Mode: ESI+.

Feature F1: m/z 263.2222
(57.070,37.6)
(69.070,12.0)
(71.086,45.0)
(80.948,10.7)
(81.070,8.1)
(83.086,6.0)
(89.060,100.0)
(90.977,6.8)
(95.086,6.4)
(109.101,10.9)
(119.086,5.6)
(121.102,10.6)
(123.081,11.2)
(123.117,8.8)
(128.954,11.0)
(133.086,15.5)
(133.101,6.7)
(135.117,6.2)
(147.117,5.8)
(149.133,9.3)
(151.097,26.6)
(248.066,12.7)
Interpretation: [M+H]+ of C14H30O4; best candidate, uncertain: 2-[2-(2-octoxyethoxy)ethoxy]ethanol, CCCCCCCCOCCOCCOCCO. Class: Organooxygen compounds. Retention time: 4.7 min.
Ranked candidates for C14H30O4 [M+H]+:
  2-[2-(2-octoxyethoxy)ethoxy]ethanol, CCCCCCCCOCCOCCOCCO (0.66)
  2-[2-[2-(2-ethylhexoxy)ethoxy]ethoxy]ethanol, CCCCC(CC)COCCOCCOCCO (0.04)
  other (0.30)
Peak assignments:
  151.097 = C6H15O4+ (C8H16 lost)
  149.133 = C11H17+ (C3H14O4 lost)
  147.117 = C11H15+ (C3H16O4 lost)
  135.117 = C10H15+ (C4H16O4 lost)
  133.101 = C10H13+ (C4H18O4 lost)
  123.117 = C9H15+ (C5H16O4 lost)
  121.102 = C9H13+ (C5H18O4 lost)
  119.086 = C9H11+ (C5H20O4 lost)
  109.101 = C8H13+ (C6H18O4 lost)
  95.086 = C7H11+ (C7H20O4 lost)
  83.086 = C6H11+ (C8H20O4 lost)
  81.070 = C6H9+ (C8H22O4 lost)
  71.086 = C5H11+ (C9H20O4 lost)
  69.070 = C5H9+ (C9H22O4 lost)
  57.070 = C4H9+

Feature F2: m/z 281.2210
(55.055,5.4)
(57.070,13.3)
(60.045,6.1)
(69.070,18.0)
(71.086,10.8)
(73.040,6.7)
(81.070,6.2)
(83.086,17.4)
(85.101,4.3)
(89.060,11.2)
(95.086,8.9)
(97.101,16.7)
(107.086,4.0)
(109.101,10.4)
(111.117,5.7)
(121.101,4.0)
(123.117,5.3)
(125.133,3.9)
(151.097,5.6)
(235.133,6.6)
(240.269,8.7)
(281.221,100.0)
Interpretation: Ion C14H30N2NaO2+, likely [M+Na]+ of C14H30N2O2; structure open. This ion alone may not settle the call. Retention time: 4.7 min.
Peak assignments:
  281.221 = C14H30N2NaO2+ precursor
  125.133 = C9H17+ (C5H13N2NaO2 lost)
  123.117 = C9H15+ (C5H15N2NaO2 lost)
  121.101 = C9H13+ (C5H17N2NaO2 lost)
  111.117 = C8H15+ (C6H15N2NaO2 lost)
  109.101 = C8H13+ (C6H17N2NaO2 lost)
  107.086 = C8H11+ (C6H19N2NaO2 lost)
  97.101 = C7H13+ (C7H17N2NaO2 lost)
  95.086 = C7H11+ (C7H19N2NaO2 lost)
  85.101 = C6H13+ (C8H17N2NaO2 lost)
  83.086 = C6H11+ (C8H19N2NaO2 lost)
  81.070 = C6H9+
  73.040 = C2H5N2O+
  71.086 = C5H11+
  69.070 = C5H9+
  60.045 = C2H6NO+
  57.070 = C4H9+
  55.055 = C4H7+

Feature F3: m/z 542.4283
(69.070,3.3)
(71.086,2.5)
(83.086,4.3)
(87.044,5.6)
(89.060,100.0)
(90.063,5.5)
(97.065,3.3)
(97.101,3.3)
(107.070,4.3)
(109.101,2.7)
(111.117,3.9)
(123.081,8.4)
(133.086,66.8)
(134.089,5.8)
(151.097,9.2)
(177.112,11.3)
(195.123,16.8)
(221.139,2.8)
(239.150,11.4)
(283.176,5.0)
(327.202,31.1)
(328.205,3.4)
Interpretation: Ion C27H60NO9+, likely [M+NH4]+ of C27H56O9; structure open. Retention time: 4.7 min.
Ranked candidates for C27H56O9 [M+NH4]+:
  CCCCCCCCCCCOCCOCCOCCOCCOCCOCCOCCOCCO (0.13)
  other (0.87)
Peak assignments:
  327.202 = C14H31O8+
  283.176 = C12H27O7+
  239.150 = C10H23O6+
  195.123 = C8H19O5+
  177.112 = C8H17O4+
  151.097 = C6H15O4+
  133.086 = C6H13O3+
  107.070 = C4H11O3+
  89.060 = C4H9O2+
  87.044 = C4H7O2+
  83.086 = C6H11+

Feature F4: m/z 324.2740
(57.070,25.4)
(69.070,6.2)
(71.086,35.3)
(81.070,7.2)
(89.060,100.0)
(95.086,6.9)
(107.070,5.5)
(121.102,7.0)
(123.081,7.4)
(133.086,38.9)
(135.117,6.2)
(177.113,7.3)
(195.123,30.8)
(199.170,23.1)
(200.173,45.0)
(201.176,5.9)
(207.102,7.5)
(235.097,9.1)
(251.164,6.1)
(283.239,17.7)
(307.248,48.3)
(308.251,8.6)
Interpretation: [M+NH4]+ of C16H34O5; best candidate, uncertain: CCCCCCCCOCCOCCOCCOCCO. Class: Organooxygen compounds. Retention time: 4.7 min.
Ranked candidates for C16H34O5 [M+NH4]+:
  CCCCCCCCOCCOCCOCCOCCO (0.61)
  other (0.39)
Peak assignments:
  307.248 = C16H35O5+ (NH3 lost)
  195.123 = C8H19O5+ (C8H19N lost)
  177.113 = C8H17O4+ (C8H21NO lost)
  135.117 = C10H15+ (C6H23NO5 lost)
  133.086 = C6H13O3+ (C10H25NO2 lost)
  121.102 = C9H13+
  107.070 = C4H11O3+
  95.086 = C7H11+
  89.060 = C4H9O2+
  81.070 = C6H9+
  71.086 = C5H11+
  69.070 = C5H9+
  57.070 = C4H9+

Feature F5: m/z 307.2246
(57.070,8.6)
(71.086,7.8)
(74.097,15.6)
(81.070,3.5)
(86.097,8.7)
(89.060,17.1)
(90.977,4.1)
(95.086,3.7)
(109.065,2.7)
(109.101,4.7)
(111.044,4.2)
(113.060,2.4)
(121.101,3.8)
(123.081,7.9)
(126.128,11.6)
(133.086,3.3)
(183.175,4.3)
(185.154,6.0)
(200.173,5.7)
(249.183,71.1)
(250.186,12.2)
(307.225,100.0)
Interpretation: By mass alone: 126.128 C8H16N+, 109.101 C8H13+, 95.086 C7H11+, 89.060 C4H9O2+, 86.097 C5H12N+, 74.097 C4H12N+, 71.086 C5H11+, 57.070 C4H9+. Retention time: 4.7 min.

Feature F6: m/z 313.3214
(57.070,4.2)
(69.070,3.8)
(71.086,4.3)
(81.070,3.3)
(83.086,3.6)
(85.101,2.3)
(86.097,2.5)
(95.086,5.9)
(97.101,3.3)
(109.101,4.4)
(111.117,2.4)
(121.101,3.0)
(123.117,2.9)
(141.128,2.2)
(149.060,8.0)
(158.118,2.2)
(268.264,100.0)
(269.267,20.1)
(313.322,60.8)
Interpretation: Likely N-[3-(dimethylamino)propyl]tetradecanamide, CCCCCCCCCCCCCC(=O)NCCCN(C)C or a close isomer (C19H40N2O, [M+H]+). Class: Fatty Acyls. Retention time: 4.7 min.
Ranked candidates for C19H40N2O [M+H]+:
  N-[3-(dimethylamino)propyl]tetradecanamide, CCCCCCCCCCCCCC(=O)NCCCN(C)C (0.78)
  other (0.22)
Peak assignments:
  313.322 = C19H41N2O+ precursor
  268.264 = C17H34NO+ (C2H7N lost)
  109.101 = C8H13+
  95.086 = C7H11+
  71.086 = C5H11+
  57.070 = C4H9+

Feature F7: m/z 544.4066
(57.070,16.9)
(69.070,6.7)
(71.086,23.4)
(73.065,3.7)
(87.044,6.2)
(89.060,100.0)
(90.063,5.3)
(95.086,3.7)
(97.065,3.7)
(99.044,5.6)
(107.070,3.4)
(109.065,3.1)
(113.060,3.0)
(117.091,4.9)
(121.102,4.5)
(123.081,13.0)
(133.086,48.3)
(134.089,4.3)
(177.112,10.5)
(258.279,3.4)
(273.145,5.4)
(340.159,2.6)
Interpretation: [M+NH4]+ of C26H54O10; best candidate, uncertain: CCCCCCCCOCCOCCOCCOCCOCCOCCOCCOCCOCCO. Class: Organooxygen compounds. Retention time: 4.8 min.
Ranked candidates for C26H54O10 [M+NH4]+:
  CCCCCCCCOCCOCCOCCOCCOCCOCCOCCOCCOCCO (0.55)
  CCCCC(CC)COCCOCCOCCOCCOCCOCCOCCOCCOCCO (0.07)
  other (0.38)
Peak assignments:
  177.112 = C8H17O4+
  133.086 = C6H13O3+
  121.102 = C9H13+
  117.091 = C6H13O2+
  99.044 = C5H7O2+
  89.060 = C4H9O2+
  87.044 = C4H7O2+
  71.086 = C5H11+
  69.070 = C5H9+
  57.070 = C4H9+

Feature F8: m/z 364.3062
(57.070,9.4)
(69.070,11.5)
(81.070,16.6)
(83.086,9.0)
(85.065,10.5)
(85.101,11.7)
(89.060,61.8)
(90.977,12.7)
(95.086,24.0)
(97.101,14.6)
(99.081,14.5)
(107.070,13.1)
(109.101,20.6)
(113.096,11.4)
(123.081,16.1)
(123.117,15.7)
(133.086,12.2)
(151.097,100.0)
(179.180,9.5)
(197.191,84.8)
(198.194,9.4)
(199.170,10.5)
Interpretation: Ion C19H42NO5+, likely [M+NH4]+ of C19H38O5; structure open. Retention time: 4.8 min.
Peak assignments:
  199.170 = C12H23O2+ (C7H19NO3 lost)
  197.191 = C13H25O+ (C6H17NO4 lost)
  179.180 = C13H23+ (C6H19NO5 lost)
  151.097 = C6H15O4+
  123.117 = C9H15+
  113.096 = C7H13O+
  109.101 = C8H13+
  107.070 = C4H11O3+
  99.081 = C6H11O+
  97.101 = C7H13+
  95.086 = C7H11+
  85.101 = C6H13+
  85.065 = C5H9O+
  83.086 = C6H11+
  81.070 = C6H9+
  69.070 = C5H9+
  57.070 = C4H9+

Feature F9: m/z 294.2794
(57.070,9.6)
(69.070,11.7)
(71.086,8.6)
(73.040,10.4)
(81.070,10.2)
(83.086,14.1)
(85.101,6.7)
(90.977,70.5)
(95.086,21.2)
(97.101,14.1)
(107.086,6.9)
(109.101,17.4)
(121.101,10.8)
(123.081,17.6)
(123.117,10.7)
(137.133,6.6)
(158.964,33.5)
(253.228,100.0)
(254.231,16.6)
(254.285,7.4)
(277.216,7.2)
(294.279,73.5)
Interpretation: Ion formula probably C19H36NO+. Much of the strong signal is not assigned to this ion. Retention time: 4.9 min.

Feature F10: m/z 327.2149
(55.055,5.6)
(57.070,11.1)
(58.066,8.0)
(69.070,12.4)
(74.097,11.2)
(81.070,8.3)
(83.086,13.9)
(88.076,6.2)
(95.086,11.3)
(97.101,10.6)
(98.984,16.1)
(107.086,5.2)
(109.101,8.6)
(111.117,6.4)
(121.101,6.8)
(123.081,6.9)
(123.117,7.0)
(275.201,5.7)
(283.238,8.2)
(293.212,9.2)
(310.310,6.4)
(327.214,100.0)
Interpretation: By mass alone: 123.117 C9H15+, 121.101 C9H13+, 111.117 C8H15+, 109.101 C8H13+, 107.086 C8H11+, 97.101 C7H13+, 95.086 C7H11+, 88.076 C4H10NO+, 83.086 C6H11+, 81.070 C6H9+, 74.097 C4H12N+, 69.070 C5H9+, 58.066 C3H8N+, 57.070 C4H9+, 55.055 C4H7+. Retention time: 4.9 min.

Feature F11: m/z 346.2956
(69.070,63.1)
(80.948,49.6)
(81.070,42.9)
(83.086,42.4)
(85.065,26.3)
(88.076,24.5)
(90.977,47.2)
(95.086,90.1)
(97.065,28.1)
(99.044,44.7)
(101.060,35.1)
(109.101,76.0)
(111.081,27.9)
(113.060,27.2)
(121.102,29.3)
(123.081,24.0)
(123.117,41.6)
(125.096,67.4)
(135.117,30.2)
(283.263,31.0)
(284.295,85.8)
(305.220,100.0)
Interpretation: Composition C19H40NO4+; not identified further. Retention time: 4.9 min.
Peak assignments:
  284.295 = C18H38NO+ (CH2O3 lost)
  283.263 = C18H35O2+ (CH5NO2 lost)
  135.117 = C10H15+
  125.096 = C8H13O+
  123.117 = C9H15+
  121.102 = C9H13+
  113.060 = C6H9O2+
  111.081 = C7H11O+
  109.101 = C8H13+
  101.060 = C5H9O2+
  99.044 = C5H7O2+
  97.065 = C6H9O+
  95.086 = C7H11+
  85.065 = C5H9O+
  83.086 = C6H11+
  81.070 = C6H9+
  69.070 = C5H9+

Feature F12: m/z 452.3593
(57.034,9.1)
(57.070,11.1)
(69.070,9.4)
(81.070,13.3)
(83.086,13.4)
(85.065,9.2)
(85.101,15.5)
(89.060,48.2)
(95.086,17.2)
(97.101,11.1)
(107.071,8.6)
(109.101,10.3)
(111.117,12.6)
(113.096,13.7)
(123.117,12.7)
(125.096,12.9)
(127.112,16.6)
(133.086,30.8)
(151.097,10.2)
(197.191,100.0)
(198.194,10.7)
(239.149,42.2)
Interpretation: Ion C23H50NO7+, likely [M+NH4]+ of C23H46O7; structure open. Retention time: 4.9 min.
Peak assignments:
  239.149 = C10H23O6+
  197.191 = C13H25O+
  151.097 = C6H15O4+
  133.086 = C6H13O3+
  127.112 = C8H15O+
  125.096 = C8H13O+
  123.117 = C9H15+
  113.096 = C7H13O+
  111.117 = C8H15+
  109.101 = C8H13+
  107.071 = C4H11O3+
  97.101 = C7H13+
  95.086 = C7H11+
  89.060 = C4H9O2+
  85.101 = C6H13+
  85.065 = C5H9O+
  83.086 = C6H11+
  81.070 = C6H9+
  69.070 = C5H9+
  57.070 = C4H9+
  57.034 = C3H5O+

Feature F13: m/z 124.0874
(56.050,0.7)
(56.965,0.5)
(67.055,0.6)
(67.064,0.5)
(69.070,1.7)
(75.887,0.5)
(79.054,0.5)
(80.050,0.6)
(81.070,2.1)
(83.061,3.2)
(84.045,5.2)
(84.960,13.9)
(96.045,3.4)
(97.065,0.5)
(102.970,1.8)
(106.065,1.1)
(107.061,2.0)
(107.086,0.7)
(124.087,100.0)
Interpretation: Ion formula probably C6H10N3+. Retention time: 4.9 min.

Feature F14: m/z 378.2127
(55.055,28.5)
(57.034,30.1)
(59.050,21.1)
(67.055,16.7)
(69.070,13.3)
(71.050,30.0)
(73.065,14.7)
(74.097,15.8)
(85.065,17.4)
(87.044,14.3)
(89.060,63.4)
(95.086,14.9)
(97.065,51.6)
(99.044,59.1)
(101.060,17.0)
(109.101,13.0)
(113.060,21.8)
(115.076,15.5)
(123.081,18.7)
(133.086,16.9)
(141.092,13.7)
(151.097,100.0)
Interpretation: Ion C17H32NO8+, likely [M+NH4]+ of C17H28O8; structure open. Retention time: 5.0 min.
Ranked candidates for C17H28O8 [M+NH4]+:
  C(OCC(COCC1CO1)(COCC1CO1)COCC1CO1)C1CO1 (0.37)
  other (0.63)
Peak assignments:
  151.097 = C6H15O4+
  141.092 = C8H13O2+
  133.086 = C6H13O3+
  115.076 = C6H11O2+
  113.060 = C6H9O2+
  109.101 = C8H13+
  101.060 = C5H9O2+
  99.044 = C5H7O2+
  97.065 = C6H9O+
  95.086 = C7H11+
  89.060 = C4H9O2+
  87.044 = C4H7O2+
  85.065 = C5H9O+
  73.065 = C4H9O+
  71.050 = C4H7O+
  69.070 = C5H9+
  67.055 = C5H7+
  59.050 = C3H7O+
  57.034 = C3H5O+
  55.055 = C4H7+

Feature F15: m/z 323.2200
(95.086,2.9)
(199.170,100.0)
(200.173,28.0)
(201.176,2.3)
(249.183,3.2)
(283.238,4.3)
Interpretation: Ion formula probably C17H32NaO4+. This ion alone may not settle the call. Retention time: 5.0 min.
Peak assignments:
  199.170 = C12H23O2+ (C5H9NaO2 lost)

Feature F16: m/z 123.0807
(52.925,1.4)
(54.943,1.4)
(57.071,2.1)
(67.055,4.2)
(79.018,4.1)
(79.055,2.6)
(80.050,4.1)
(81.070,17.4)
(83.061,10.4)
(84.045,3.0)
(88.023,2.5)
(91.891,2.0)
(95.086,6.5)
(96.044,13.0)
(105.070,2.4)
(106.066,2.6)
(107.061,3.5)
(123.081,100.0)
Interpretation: Composition C8H11O+; not identified further. Possibly formed in the source. Retention time: 5.0 min.

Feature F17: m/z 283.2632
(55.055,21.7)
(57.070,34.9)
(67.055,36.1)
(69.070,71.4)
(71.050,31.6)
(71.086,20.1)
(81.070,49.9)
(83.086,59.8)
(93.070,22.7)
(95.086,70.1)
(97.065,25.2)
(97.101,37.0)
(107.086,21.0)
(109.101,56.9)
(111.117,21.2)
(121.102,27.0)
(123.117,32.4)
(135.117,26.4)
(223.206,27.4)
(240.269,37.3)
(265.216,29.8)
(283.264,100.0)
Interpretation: Ion C18H35O2+, likely [M+H]+ of C18H34O2; structure open. Retention time: 5.0 min.
Peak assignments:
  283.264 = C18H35O2+ precursor
  223.206 = C15H27O+ (C3H8O lost)
  135.117 = C10H15+ (C8H20O2 lost)
  123.117 = C9H15+ (C9H20O2 lost)
  121.102 = C9H13+ (C9H22O2 lost)
  111.117 = C8H15+ (C10H20O2 lost)
  109.101 = C8H13+ (C10H22O2 lost)
  107.086 = C8H11+ (C10H24O2 lost)
  97.101 = C7H13+ (C11H22O2 lost)
  97.065 = C6H9O+ (C12H26O lost)
  95.086 = C7H11+ (C11H24O2 lost)
  93.070 = C7H9+ (C11H26O2 lost)
  83.086 = C6H11+
  81.070 = C6H9+
  71.086 = C5H11+
  71.050 = C4H7O+
  69.070 = C5H9+
  67.055 = C5H7+
  57.070 = C4H9+
  55.055 = C4H7+

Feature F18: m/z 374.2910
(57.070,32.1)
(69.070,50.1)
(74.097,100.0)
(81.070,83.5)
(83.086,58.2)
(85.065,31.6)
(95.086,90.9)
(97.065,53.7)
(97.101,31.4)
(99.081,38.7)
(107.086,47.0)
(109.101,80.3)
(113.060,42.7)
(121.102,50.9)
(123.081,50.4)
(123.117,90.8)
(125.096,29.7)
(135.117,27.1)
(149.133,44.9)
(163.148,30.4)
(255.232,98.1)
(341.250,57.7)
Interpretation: Ion formula probably C20H40NO5+. Retention time: 5.0 min.
Peak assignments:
  255.232 = C16H31O2+ (C4H9NO3 lost)
  163.148 = C12H19+
  149.133 = C11H17+
  135.117 = C10H15+
  125.096 = C8H13O+
  123.117 = C9H15+
  121.102 = C9H13+
  113.060 = C6H9O2+
  109.101 = C8H13+
  107.086 = C8H11+
  99.081 = C6H11O+
  97.101 = C7H13+
  97.065 = C6H9O+
  95.086 = C7H11+
  85.065 = C5H9O+
  83.086 = C6H11+
  81.070 = C6H9+
  69.070 = C5H9+
  57.070 = C4H9+

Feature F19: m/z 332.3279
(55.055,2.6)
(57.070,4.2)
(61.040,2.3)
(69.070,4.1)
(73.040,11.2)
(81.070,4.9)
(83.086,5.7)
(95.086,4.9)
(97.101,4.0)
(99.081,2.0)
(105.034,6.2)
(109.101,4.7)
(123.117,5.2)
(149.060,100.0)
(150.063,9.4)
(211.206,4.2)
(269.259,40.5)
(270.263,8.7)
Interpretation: By mass alone: 123.117 C9H15+, 83.086 C6H11+, 73.040 C2H5N2O+. Retention time: 5.1 min.

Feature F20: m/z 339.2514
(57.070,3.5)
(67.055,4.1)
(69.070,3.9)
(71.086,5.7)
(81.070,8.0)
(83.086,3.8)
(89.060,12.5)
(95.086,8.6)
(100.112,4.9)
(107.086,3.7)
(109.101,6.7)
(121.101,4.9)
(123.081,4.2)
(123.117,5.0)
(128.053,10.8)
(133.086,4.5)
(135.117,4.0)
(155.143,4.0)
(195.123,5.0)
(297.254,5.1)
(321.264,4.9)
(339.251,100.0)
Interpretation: [M+Na]+ of C18H36O4; a weak lead is 9,10-Dihydroxystearic acid, CCCCCCCCC(O)C(O)CCCCCCCC(=O)O or something close to it. This ion alone may not settle the call. Retention time: 5.1 min.
Peak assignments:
  339.251 = C18H36NaO4+ precursor
  155.143 = C10H19O+ (C8H17NaO3 lost)
  135.117 = C10H15+
  123.117 = C9H15+
  121.101 = C9H13+
  109.101 = C8H13+
  107.086 = C8H11+
  95.086 = C7H11+
  83.086 = C6H11+
  81.070 = C6H9+
  71.086 = C5H11+
  69.070 = C5H9+
  67.055 = C5H7+
  57.070 = C4H9+

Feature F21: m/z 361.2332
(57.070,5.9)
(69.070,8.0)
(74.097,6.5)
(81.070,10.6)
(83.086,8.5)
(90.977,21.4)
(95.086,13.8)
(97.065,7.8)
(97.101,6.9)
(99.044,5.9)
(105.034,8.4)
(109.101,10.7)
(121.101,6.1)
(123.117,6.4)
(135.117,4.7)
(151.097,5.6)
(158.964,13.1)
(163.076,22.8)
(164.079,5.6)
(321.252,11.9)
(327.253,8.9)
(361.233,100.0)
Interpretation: By mass alone: 135.117 C10H15+, 123.117 C9H15+, 121.101 C9H13+, 109.101 C8H13+, 99.044 C5H7O2+, 97.101 C7H13+, 97.065 C6H9O+, 95.086 C7H11+, 83.086 C6H11+, 81.070 C6H9+, 74.097 C4H12N+, 69.070 C5H9+, 57.070 C4H9+. Retention time: 5.1 min.

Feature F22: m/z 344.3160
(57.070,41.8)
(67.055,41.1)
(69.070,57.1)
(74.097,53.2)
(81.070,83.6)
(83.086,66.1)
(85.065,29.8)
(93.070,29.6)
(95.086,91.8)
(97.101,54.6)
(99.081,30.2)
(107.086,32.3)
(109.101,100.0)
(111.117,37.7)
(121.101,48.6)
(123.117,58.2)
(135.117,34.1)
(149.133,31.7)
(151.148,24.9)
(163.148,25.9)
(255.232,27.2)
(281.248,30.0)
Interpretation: Ion formula probably C20H42NO3+. Retention time: 5.1 min.
Peak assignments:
  281.248 = C18H33O2+ (C2H9NO lost)
  255.232 = C16H31O2+ (C4H11NO lost)
  163.148 = C12H19+ (C8H23NO3 lost)
  151.148 = C11H19+ (C9H23NO3 lost)
  149.133 = C11H17+ (C9H25NO3 lost)
  135.117 = C10H15+
  123.117 = C9H15+
  121.101 = C9H13+
  111.117 = C8H15+
  109.101 = C8H13+
  107.086 = C8H11+
  99.081 = C6H11O+
  97.101 = C7H13+
  95.086 = C7H11+
  93.070 = C7H9+
  85.065 = C5H9O+
  83.086 = C6H11+
  81.070 = C6H9+
  69.070 = C5H9+
  67.055 = C5H7+
  57.070 = C4H9+

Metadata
Mass spectrometer: Q Exactive
Study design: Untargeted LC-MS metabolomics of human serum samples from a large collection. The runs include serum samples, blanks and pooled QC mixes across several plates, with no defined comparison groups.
Run details: run type: blank
Data set: U19 T1000 Serum Untargeted Metabolomics
